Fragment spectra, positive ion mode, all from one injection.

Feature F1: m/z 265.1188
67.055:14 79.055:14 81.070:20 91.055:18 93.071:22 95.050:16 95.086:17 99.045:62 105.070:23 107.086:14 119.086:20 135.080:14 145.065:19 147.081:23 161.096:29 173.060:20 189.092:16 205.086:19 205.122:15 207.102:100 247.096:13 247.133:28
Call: Tentative composition C13H17N2O4+. A better scan would help confirm this. Observed at 4.7 min.

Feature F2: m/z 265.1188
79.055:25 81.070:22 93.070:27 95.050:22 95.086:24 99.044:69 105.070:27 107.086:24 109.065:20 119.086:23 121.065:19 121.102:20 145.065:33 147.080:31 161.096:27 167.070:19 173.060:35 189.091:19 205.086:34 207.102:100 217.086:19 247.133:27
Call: Tentative composition C13H17N2O4+. A better scan would help confirm this. Observed at 4.7 min.

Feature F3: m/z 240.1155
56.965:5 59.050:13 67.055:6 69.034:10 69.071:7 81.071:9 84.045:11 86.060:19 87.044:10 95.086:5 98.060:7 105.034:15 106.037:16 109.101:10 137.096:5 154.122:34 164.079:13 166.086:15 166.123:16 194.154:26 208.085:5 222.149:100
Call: Low-mass fragments fit 166.123 C10H16NO+, 154.122 C9H16NO+, 109.101 C8H13+, 86.060 C4H8NO+, 84.045 C4H6NO+. Observed at 4.7 min.

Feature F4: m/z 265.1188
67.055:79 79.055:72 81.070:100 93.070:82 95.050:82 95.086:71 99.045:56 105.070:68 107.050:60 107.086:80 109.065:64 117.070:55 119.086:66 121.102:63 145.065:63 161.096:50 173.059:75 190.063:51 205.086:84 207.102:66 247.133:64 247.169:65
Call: Tentative composition C13H17N2O4+. A better scan would help confirm this. Observed at 4.7 min.

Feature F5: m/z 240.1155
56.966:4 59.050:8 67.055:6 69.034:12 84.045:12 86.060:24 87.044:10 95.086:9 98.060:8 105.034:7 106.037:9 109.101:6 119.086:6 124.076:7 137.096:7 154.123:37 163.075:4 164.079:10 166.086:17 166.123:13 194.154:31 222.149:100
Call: Tentative composition C13H19ClNO+. This spectrum alone may not be enough to confirm it. Some main peaks are unassigned, so the spectrum may be mixed. Observed at 4.7 min.

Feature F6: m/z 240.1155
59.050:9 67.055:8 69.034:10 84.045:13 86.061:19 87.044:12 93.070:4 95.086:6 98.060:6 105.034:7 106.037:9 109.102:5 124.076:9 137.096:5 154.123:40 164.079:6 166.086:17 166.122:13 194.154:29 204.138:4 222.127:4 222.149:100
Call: Tentative composition C13H19ClNO+. This spectrum alone may not be enough to confirm it. Some main peaks are unassigned, so the spectrum may be mixed. Observed at 4.7 min.

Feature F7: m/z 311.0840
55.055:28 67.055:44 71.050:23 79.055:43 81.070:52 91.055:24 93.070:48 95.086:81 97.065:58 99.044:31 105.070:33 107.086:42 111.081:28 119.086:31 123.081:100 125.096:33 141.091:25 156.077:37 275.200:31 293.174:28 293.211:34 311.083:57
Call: Formula candidates: C18H16O3P+ (64% of fragment height); C19H16ClO2+ (64% of fragment height). If C18H16O3P+: assigned ions: 93.070 C7H9+, 81.070 C6H9+, 67.055 C5H7+. Observed at 4.7 min.

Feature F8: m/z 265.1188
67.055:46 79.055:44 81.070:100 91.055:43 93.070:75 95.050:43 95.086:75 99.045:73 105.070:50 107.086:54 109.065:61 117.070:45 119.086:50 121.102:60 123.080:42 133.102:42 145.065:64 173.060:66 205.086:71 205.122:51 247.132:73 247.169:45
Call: Tentative composition C13H17N2O4+. Observed at 4.7 min.

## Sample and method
Instrument: Q Exactive Plus
Preparation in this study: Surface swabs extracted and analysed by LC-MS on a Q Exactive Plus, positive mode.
Run type: pooled QC
Method: positive mode, Q Exactive Plus
Dataset: 06242021-swab-project- -run-by
Accession: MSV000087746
